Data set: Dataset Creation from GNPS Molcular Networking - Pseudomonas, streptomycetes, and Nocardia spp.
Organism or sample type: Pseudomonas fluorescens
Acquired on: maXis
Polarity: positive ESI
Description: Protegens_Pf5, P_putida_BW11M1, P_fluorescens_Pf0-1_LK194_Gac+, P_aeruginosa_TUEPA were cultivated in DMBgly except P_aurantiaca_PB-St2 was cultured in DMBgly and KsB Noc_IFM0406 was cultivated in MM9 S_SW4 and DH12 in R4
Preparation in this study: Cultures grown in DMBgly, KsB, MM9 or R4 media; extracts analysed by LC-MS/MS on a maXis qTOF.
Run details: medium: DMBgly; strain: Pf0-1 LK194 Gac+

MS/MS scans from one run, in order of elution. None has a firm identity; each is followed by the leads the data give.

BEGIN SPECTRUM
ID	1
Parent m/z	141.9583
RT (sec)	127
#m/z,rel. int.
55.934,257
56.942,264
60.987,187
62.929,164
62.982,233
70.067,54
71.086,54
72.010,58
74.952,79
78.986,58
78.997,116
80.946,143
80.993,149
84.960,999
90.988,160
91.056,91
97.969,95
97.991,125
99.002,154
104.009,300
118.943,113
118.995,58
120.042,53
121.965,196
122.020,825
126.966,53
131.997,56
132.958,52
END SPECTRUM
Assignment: Reads as inorganic or metal-containing ion. A better scan would help confirm this. (p = 0.78)

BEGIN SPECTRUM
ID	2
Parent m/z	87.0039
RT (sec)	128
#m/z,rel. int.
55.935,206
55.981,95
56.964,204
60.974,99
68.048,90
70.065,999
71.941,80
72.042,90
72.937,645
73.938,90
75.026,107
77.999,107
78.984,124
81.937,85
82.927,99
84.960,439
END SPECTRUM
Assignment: Reads as inorganic or metal-containing ion. (p = 0.80)

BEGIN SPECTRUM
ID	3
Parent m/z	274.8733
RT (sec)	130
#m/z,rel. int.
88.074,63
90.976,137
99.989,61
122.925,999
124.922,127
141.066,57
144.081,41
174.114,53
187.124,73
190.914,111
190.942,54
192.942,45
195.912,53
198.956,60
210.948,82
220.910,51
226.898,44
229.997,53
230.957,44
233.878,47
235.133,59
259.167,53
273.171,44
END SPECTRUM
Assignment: Reads as inorganic or metal-containing ion. (p = 0.80)

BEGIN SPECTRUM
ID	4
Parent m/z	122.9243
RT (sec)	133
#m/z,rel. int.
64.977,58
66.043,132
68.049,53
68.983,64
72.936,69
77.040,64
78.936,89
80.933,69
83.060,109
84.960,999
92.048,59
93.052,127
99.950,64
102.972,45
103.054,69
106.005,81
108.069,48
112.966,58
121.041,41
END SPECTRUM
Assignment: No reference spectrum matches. Formula: undetermined.

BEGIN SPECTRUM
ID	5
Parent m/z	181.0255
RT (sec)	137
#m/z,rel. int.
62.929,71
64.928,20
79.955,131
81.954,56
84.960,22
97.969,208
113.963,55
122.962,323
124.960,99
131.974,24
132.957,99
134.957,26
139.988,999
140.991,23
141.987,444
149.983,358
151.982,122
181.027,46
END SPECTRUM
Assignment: Reads as inorganic or metal-containing ion. (p = 0.80)

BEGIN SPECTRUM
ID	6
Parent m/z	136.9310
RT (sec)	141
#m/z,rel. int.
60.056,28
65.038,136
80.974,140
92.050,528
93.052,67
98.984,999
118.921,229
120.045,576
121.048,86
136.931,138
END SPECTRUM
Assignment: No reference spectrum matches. Formula: undetermined. Precursor loses H2O to 118.921.

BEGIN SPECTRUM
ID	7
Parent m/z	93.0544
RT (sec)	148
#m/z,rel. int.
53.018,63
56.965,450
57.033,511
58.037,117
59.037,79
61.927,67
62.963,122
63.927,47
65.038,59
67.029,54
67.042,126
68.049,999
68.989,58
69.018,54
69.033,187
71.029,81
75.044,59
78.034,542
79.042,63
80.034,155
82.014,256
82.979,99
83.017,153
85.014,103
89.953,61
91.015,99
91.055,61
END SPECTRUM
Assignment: Composition C3H9O3+; not identified further. Some main peaks are unassigned, so the spectrum may be mixed.

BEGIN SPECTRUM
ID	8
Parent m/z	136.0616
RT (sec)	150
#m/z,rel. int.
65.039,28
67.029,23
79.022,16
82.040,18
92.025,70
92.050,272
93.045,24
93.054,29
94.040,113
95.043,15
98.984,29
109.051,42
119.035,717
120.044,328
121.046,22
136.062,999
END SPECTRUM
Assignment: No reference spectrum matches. Formula: undetermined. Precursor loses NH3 to 119.035. Low-mass fragments fit 119.035 C5H3N4+, 94.040 C4H4N3+, 92.050 C6H6N+.

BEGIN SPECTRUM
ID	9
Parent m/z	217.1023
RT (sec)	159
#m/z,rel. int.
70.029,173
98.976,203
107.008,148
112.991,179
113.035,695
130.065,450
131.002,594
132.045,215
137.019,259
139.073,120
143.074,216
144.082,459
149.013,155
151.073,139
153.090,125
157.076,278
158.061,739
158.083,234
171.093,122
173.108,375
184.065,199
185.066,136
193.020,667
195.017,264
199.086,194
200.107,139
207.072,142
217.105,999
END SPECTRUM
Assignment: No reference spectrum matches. Formula: undetermined. Low-mass fragments fit 113.035 C4H5N2O2+, 70.029 C3H4NO+.

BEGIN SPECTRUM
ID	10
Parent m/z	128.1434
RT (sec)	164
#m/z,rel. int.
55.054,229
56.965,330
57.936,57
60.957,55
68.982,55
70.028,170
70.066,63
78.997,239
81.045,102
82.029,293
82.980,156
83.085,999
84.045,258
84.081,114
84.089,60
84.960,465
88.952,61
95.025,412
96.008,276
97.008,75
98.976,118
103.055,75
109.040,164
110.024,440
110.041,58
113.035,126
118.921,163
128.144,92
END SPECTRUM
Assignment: Ion C8H18N+, likely [M+H]+ of C8H17N; structure open. Some main peaks are unassigned, so the spectrum may be mixed.

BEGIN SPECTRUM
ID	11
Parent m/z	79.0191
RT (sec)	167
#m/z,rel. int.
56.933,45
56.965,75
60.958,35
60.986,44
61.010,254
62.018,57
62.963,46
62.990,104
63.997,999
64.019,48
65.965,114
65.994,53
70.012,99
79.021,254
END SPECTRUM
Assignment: Ion C2H7OS+, likely [M+H]+ of C2H6OS; structure open. (p = 0.85).
Peak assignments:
- 61.010: C2H5S+ (loss of H2O)
- 62.990: CH3OS+ (loss of CH4)
- 79.021: C2H7OS+ (precursor)
Candidates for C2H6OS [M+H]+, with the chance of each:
- Dimethyl sulfoxide, C[S+](C)[O-], p=0.12
- 2-Mercaptoethanol, OCCS, p=0.06
- something else, p=0.82

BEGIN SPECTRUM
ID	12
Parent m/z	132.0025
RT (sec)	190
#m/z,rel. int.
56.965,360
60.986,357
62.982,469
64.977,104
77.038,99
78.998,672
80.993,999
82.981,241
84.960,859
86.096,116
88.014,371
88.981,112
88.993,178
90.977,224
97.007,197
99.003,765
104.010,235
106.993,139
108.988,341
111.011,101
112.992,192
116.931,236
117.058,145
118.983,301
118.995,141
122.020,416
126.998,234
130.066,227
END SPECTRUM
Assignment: Reads as metal adduct ion. (p = 0.74)

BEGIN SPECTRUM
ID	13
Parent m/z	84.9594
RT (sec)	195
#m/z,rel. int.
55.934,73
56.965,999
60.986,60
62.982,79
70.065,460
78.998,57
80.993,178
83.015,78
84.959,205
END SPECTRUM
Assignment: Reads as inorganic or metal-containing ion. A better scan would help confirm this. (p = 0.78)

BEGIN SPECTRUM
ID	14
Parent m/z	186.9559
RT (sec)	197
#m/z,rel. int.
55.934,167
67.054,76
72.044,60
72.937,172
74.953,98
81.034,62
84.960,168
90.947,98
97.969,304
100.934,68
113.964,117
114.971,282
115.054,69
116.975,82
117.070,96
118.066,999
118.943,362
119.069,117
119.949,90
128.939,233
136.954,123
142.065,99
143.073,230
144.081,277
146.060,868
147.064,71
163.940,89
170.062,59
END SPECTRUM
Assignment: Reads as inorganic or metal-containing ion. A better scan would help confirm this. (p = 0.78)

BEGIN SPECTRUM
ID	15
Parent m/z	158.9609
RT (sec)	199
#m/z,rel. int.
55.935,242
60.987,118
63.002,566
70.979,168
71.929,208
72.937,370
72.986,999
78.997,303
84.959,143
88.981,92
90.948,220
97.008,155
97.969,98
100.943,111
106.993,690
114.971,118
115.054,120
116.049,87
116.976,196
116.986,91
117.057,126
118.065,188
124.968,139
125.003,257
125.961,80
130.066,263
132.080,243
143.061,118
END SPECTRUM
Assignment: Reads as inorganic or metal-containing ion. (p = 0.80)

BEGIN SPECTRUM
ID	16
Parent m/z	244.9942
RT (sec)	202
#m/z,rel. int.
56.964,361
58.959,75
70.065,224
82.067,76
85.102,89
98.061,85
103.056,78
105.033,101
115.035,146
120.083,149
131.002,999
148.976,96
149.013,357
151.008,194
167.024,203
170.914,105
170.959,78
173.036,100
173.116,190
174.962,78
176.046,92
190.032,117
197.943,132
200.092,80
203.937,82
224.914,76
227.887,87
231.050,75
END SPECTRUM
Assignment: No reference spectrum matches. Formula: undetermined.

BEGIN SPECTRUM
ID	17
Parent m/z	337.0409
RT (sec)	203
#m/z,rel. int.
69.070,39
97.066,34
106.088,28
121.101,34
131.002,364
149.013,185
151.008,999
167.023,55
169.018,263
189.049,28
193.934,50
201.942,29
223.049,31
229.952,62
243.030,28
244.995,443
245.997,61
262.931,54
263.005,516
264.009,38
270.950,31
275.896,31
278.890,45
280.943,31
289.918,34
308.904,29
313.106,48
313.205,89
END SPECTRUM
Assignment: Reads as metal adduct ion. (p = 0.69)

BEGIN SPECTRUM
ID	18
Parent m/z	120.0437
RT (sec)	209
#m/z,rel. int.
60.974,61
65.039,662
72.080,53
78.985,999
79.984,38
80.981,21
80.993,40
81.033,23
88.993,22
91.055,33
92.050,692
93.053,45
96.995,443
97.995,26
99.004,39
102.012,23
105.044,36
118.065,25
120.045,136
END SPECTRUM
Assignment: Composition C7H6NO+; not identified further.

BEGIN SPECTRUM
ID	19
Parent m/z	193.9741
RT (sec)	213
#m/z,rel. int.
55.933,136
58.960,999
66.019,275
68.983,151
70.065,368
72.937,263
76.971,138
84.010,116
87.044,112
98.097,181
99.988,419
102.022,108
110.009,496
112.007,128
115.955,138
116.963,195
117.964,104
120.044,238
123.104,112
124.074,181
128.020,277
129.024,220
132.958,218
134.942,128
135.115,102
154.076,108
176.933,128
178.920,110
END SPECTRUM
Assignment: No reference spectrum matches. Formula: undetermined.
